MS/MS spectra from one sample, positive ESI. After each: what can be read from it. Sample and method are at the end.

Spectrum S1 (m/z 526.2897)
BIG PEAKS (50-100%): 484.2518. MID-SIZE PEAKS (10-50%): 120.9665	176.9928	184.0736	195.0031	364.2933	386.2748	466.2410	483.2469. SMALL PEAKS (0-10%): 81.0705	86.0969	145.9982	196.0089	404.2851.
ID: Best ion formula, uncertain: C25H46NNaO7P+. Elutes at 980 s.

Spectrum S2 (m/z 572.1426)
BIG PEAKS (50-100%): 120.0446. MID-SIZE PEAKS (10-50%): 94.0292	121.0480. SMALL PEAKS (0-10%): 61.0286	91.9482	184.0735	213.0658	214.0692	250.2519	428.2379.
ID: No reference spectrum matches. Candidate ion formulas, none certain: C31H23N3NaO7+, score 0.12. Low-mass fragments fit 94.0292 C5H4NO+. Elutes at 704 s.

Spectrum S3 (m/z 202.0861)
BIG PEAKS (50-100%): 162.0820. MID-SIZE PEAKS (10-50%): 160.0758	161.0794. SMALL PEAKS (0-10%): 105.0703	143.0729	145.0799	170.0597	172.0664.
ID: Best ion formula, uncertain: C12H12NO2+. The call may need more than this one scan. Some main peaks are unassigned, so the spectrum may be mixed. Elutes at 394 s.

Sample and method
Sample origin: Caenorhabditis elegans
Acquired on: Q Exactive HF
Sample metadata: material: worm body (endo-metabolome); genotype: wild type (N2); method: MS2 acquisition: inc2
Title: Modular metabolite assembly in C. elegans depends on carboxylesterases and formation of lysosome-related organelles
